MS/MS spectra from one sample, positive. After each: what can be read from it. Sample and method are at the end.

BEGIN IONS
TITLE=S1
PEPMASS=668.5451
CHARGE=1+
55.055 42 C4H7+
57.070 17 C4H9+
67.054 100 C5H7+
69.070 52 C5H9+
79.054 47 C6H7+
81.070 86 C6H9+
83.085 25 C6H11+
91.054 31 C7H7+
93.070 57 C7H9+
95.085 67 C7H11+
107.085 29 C8H11+
109.101 35 C8H13+
121.101 29 C9H13+
135.117 20 C10H15+
335.258 24 C21H35O3+
339.289 51 C21H39O3+
493.388 24 C30H53O5+
533.420 33
END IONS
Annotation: Best ion formula, uncertain: C39H74NO7+. RT 3.9 min.

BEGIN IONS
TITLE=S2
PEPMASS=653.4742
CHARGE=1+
55.055 5 C4H7+
57.034 6 C3H5O+
59.049 13 C3H7O+
67.054 12 C5H7+
69.070 8 C5H9+
79.054 3 C6H7+
81.070 13 C6H9+
83.085 2 C6H11+
91.054 2 C7H7+
93.070 3 C7H9+
95.085 8 C7H11+
97.101 2 C7H13+
107.086 2 C8H11+
121.102 2 C9H13+
317.208 39 C18H30NaO3+
337.271 2 C19H38NaO3+
373.237 9 C23H33O4+
653.474 100 precursor
END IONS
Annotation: Best ion formula, uncertain: C39H66NaO6+. RT 3.9 min.

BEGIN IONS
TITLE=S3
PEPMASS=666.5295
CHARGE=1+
55.055 29 C4H7+
67.054 100 C5H7+
69.070 28 C5H9+
79.054 43 C6H7+
81.070 90 C6H9+
83.085 17 C6H11+
91.054 31 C7H7+
93.070 50 C7H9+
95.085 62 C7H11+
105.070 21 C8H9+
107.086 25 C8H11+
109.101 27 C8H13+
119.086 13 C9H11+
121.101 18 C9H13+
335.258 18 C21H35O3+
337.274 44 C21H37O3+
491.372 29 C30H51O5+
531.404 30
END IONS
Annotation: Ion C39H72NO7+, likely [M+NH4]+ of C39H68O7; structure open. This ion alone may not settle the call. RT 3.8 min.

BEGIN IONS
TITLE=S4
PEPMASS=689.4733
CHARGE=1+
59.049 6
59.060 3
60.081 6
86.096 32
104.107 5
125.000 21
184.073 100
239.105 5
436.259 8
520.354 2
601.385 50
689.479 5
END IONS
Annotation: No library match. No formula scored well. Small ions: 104.107 C5H14NO+, 86.096 C5H12N+, 60.081 C3H10N+, 59.049 C3H7O+. RT 4.0 min.

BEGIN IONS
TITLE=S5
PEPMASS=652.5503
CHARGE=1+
55.055 30 C4H7+
59.049 42 C3H7O+
67.054 56 C5H7+
69.070 32 C5H9+
71.085 33 C5H11+
79.054 33 C6H7+
81.070 58 C6H9+
93.070 51 C7H9+
95.086 41 C7H11+
107.086 33 C8H11+
109.101 32 C8H13+
121.101 23 C9H13+
179.143 29 C12H19O+
277.216 100 C18H29O2+
313.273 76 C19H37O3+
339.289 41 C21H39O3+
351.252 62 C21H35O4+
589.483 100 C37H65O5+
END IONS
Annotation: Best ion formula, uncertain: C39H74NO6+. RT 4.0 min.

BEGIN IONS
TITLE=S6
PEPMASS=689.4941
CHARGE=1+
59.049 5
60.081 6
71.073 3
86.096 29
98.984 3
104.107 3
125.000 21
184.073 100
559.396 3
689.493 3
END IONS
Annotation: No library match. No formula scored well. Small ions: 86.096 C5H12N+, 60.081 C3H10N+, 59.049 C3H7O+. RT 3.8 min.

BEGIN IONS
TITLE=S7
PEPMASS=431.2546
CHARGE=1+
57.034 4 C3H5O+
67.054 11 C5H7+
70.998 2
81.070 11 C6H9+
91.055 2
95.086 13 C7H11+
109.101 5 C8H13+
113.000 97
169.026 100
245.226 4 C18H29+
263.238 6 C18H31O+
431.254 4 precursor
END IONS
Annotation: Best ion formula, uncertain: C20H41NaO6P+. A better scan would help confirm this. RT 4.6 min.
Possible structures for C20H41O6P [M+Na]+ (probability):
- CCCCCCCCCCCCCCCC1OCC(COP(=O)(O)OC)O1 (in silico) 0.11
- other 0.89

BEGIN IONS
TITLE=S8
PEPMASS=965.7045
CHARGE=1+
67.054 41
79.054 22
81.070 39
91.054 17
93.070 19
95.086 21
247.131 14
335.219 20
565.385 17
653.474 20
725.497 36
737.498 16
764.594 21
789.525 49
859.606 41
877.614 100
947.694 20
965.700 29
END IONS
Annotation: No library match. No formula scored well. Mass differences fit H2O to 947.694. Small ions: 95.086 C7H11+, 93.070 C7H9+, 91.054 C7H7+, 81.070 C6H9+, 79.054 C6H7+, 67.054 C5H7+. RT 4.6 min.

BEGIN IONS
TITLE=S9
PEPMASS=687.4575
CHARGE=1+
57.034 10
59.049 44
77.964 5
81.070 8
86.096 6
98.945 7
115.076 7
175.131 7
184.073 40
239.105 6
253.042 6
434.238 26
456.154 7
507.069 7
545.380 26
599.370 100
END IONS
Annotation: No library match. No formula scored well. Small ions: 115.076 C6H11O2+, 86.096 C5H12N+, 81.070 C6H9+, 59.049 C3H7O+, 57.034 C3H5O+. RT 3.8 min.

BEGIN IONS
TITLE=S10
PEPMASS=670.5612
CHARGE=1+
55.055 41 C4H7+
57.034 31 C3H5O+
57.070 48 C4H9+
59.049 53 C3H7O+
67.054 100 C5H7+
69.070 48 C5H9+
79.054 47 C6H7+
81.070 98 C6H9+
91.054 39 C7H7+
93.070 50 C7H9+
95.086 88 C7H11+
107.085 27 C8H11+
109.101 40 C8H13+
339.289 61 C21H39O3+
341.305 30 C21H41O3+
495.405 24 C30H55O5+
535.435 25
601.520 25
END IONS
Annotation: Best ion formula, uncertain: C39H76NO7+. RT 4.1 min.

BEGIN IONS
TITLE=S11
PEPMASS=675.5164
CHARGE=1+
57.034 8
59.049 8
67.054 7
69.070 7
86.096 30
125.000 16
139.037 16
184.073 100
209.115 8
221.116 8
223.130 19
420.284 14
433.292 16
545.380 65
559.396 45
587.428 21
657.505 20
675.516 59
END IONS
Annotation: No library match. No formula scored well. Mass differences fit H2O to 657.505. Small ions: 86.096 C5H12N+, 69.070 C5H9+, 67.054 C5H7+, 59.049 C3H7O+, 57.034 C3H5O+. RT 4.1 min.

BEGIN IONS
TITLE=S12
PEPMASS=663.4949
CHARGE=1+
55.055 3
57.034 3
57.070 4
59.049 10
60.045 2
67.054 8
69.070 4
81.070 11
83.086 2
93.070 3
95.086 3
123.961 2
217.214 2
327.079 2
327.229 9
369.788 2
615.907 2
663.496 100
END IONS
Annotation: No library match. Tentative formulas, best first: C38H67N2O7+, score 0.25. Small ions: 95.086 C7H11+, 93.070 C7H9+, 83.086 C6H11+, 81.070 C6H9+, 69.070 C5H9+, 67.054 C5H7+, 60.045 C2H6NO+, 59.049 C3H7O+, 57.070 C4H9+, 57.034 C3H5O+, 55.055 C4H7+. RT 4.4 min.

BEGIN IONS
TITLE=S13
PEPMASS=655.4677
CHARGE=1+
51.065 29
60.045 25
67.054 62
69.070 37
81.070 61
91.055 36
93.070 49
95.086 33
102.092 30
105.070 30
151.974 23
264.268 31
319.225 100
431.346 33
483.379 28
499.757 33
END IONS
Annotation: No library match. No formula scored well. Small ions: 105.070 C8H9+, 102.092 C5H12NO+, 93.070 C7H9+, 91.055 C7H7+, 81.070 C6H9+, 69.070 C5H9+, 67.054 C5H7+, 60.045 C2H6NO+. RT 4.5 min.

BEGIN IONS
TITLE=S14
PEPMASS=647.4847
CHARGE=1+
57.070 7 C4H9+
59.049 5 C3H7O+
81.070 6 C6H9+
139.037 6 C5H8NaO3+
223.130 9 C11H20NaO3+
247.131 8 C13H20NaO3+
303.157 13 C16H24NaO4+
313.273 8 C19H37O3+
317.209 8 C18H30NaO3+
335.219 14 C18H32NaO4+
391.245 9 C21H36NaO5+
507.367 9
529.388 5
531.401 6 C31H56NaO5+
547.399 7
559.396 100 C32H56NaO6+
629.476 17 C37H66NaO6+
647.483 32 precursor
END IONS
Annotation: Ion C37H68NaO7+, likely [M+Na]+ of C37H68O7; structure open. RT 4.0 min.

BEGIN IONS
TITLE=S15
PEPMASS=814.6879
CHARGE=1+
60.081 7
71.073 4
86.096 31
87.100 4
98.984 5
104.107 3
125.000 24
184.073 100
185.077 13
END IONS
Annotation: Lipid SM 42:2;O2 (C47H93N2O6P, [M+H]+); chains and positions are not fixed. The selected precursor is its M+1 isotope peak. RT 3.8 min.

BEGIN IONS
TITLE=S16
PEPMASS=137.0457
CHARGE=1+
55.029 1 C2H3N2+
67.029 1 C3H3N2+
68.050 1
69.045 1 C3H5N2+
70.065 1
81.045 1 C4H5N2+
82.040 1 C3H4N3+
94.040 5 C4H4N3+
95.060 3
96.056 3
97.063 1
109.076 1
110.035 8 C4H4N3O+
110.071 3
112.050 1
119.035 6 C5H3N4+
137.046 100 precursor
END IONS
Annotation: [M+H]+ of C5H4N4O; best candidate, uncertain: Hypoxanthine, Oc1ncnc2nc[nH]c12. Class: Imidazopyrimidines. RT 3.9 min.
Possible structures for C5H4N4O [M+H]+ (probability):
- Hypoxanthine, Oc1ncnc2nc[nH]c12 0.66
- Allopurinol, Oc1ncnc2n[nH]cc12 0.05
- other 0.29

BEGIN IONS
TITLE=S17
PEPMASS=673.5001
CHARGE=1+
67.054 12 C5H7+
69.070 11 C5H9+
81.070 11 C6H9+
95.086 10 C7H11+
211.058 11 C8H12NaO5+
223.130 19 C11H20NaO3+
247.130 16 C13H20NaO3+
303.156 15 C16H24NaO4+
317.209 12 C18H30NaO3+
335.219 29 C18H32NaO4+
339.289 10 C21H39O3+
391.245 19 C21H36NaO5+
420.284 22
433.293 10
533.382 24
585.412 100 C34H58NaO6+
655.490 25 C39H68NaO6+
673.500 46 precursor
END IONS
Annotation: Best ion formula, uncertain: C39H70NaO7+. RT 3.9 min.

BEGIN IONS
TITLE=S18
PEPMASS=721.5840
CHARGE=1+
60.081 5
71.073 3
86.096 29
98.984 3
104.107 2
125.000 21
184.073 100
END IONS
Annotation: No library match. Tentative formulas, best first: C39H82N2O7P+, score 0.80. Top candidate: [M+H]+ of C39H81N2O7P. If C39H82N2O7P+: peaks explained: 184.073 C5H15NO4P+, 125.000 C2H6O4P+, 86.096 C5H12N+, 60.081 C3H10N+. RT 3.8 min.

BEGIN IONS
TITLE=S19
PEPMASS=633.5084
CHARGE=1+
55.055 47 C4H7+
67.054 100 C5H7+
69.070 50 C5H9+
71.086 24 C5H11+
79.054 45 C6H7+
81.070 94 C6H9+
83.085 25 C6H11+
93.070 59 C7H9+
95.085 67 C7H11+
97.101 24 C7H13+
105.070 26 C8H9+
107.085 36 C8H11+
109.101 40 C8H13+
277.216 28 C18H29O2+
339.289 45 C21H39O3+
351.252 26 C21H35O4+
615.496 38 C39H67O5+
633.503 42 precursor
END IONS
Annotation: Best ion formula, uncertain: C39H69O6+. RT 4.0 min.

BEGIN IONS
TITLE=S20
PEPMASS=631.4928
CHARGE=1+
55.055 44 C4H7+
67.054 100 C5H7+
69.070 37 C5H9+
71.085 20 C5H11+
79.054 46 C6H7+
81.070 92 C6H9+
83.086 24 C6H11+
91.054 35 C7H7+
93.070 54 C7H9+
95.085 63 C7H11+
105.070 40 C8H9+
107.086 35 C8H11+
109.101 34 C8H13+
119.086 32 C9H11+
121.101 30 C9H13+
131.086 21 C10H11+
613.481 36 C39H65O5+
631.490 36 precursor
END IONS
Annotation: Ion C39H67O6+, likely [M+H]+ of C39H66O6; structure open. RT 3.8 min.

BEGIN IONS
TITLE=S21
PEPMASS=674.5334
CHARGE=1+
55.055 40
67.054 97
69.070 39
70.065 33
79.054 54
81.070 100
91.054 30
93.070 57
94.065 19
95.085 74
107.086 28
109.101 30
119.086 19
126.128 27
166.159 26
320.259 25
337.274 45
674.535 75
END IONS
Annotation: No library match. Tentative formulas, best first: C41H72NO6+, score 0.41. Small ions: 166.159 C11H20N+, 126.128 C8H16N+, 119.086 C9H11+, 109.101 C8H13+, 107.086 C8H11+, 95.085 C7H11+, 94.065 C6H8N+, 93.070 C7H9+, 91.054 C7H7+, 81.070 C6H9+, 79.054 C6H7+, 70.065 C4H8N+, 69.070 C5H9+, 67.054 C5H7+, 55.055 C4H7+. RT 4.5 min.

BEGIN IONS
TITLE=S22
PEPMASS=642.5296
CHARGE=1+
55.055 32 C4H7+
57.070 75 C4H9+
67.054 96 C5H7+
69.070 26 C5H9+
71.086 52 C5H11+
79.054 47 C6H7+
81.070 100 C6H9+
85.101 25 C6H13+
91.054 33 C7H7+
93.070 55 C7H9+
95.086 75 C7H11+
107.085 27 C8H11+
109.101 46 C8H13+
261.221 25 C18H29O+
313.274 88 C19H37O3+
335.257 38 C21H35O3+
467.373 50 C28H51O5+
507.404 46
END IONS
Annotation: Ion C37H72NO7+, likely [M+NH4]+ of C37H68O7; structure open. This ion alone may not settle the call. RT 3.9 min.

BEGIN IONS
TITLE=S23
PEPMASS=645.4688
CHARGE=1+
55.055 3 C4H7+
57.070 15 C4H9+
59.049 4 C3H7O+
71.086 8 C5H11+
81.070 4 C6H9+
83.085 3 C6H11+
95.085 3 C7H11+
184.073 4 C9H12O4+•
223.131 3 C11H20NaO3+
313.274 2 C19H37O3+
333.203 12 C18H30NaO4+
335.220 4 C18H32NaO4+
389.229 11 C21H34NaO5+
505.350 4 C28H50NaO6+
557.380 25 C32H54NaO6+
599.427 4 C35H60NaO6+
627.457 8 C37H64NaO6+
645.469 100 precursor
END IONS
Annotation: Ion C37H66NaO7+, likely [M+Na]+ of C37H66O7; structure open. RT 3.8 min.

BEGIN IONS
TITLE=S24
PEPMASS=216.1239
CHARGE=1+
72.081 18 C4H10N+
81.045 7 C4H5N2+
86.096 11
89.940 10
93.045 5 C5H5N2+
95.061 6 C5H7N2+
97.076 6 C5H9N2+
107.061 6 C6H7N2+
122.071 7 C6H8N3+
130.967 7
134.071 26 C7H8N3+
136.087 6 C7H10N3+
148.087 13 C8H10N3+
173.081 7 C9H9N4+
175.098 20 C9H11N4+
176.106 7 C9H12N4+•
189.113 7 C10H13N4+
216.125 100 precursor
END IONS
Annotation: Best ion formula, uncertain: C11H14N5+. RT 4.2 min.

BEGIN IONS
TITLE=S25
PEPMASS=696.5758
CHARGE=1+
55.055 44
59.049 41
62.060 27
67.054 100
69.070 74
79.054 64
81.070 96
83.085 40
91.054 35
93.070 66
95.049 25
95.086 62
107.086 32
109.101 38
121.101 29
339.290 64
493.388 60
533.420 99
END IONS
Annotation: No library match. Tentative formulas, best first: C41H78NO7+, score 0.82. Top candidate: [M+H]+ of C41H77NO7. If C41H78NO7+: fragment formulas: 493.388 C30H53O5+, 339.290 C21H39O3+, 121.101 C9H13+, 109.101 C8H13+, 107.086 C8H11+, 95.086 C7H11+, 95.049 C6H7O+, 93.070 C7H9+, 91.054 C7H7+, 83.085 C6H11+, 81.070 C6H9+, 79.054 C6H7+, 69.070 C5H9+, 67.054 C5H7+, 62.060 C2H8NO+, 59.049 C3H7O+, 55.055 C4H7+. RT 4.0 min.

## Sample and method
Source: Mus musculus
Mass spectrometer: Q Exactive
Preparation in this study: Tissue extracted with aqueous and organic solvents, reverse phase C8 LC, Q Exactive positive mode data dependent MS2, sulfadimethoxine and sulfachloropyridazine internal standards.
Health: healthy
Time: 12 days post infection
Treatment: uninfected control
Material: small intestine tissue
Distance from anus: 10 cm
Method: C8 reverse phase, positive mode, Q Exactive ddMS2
Setting: ileum
Title: Mice GIMap Small-Intestine Positive
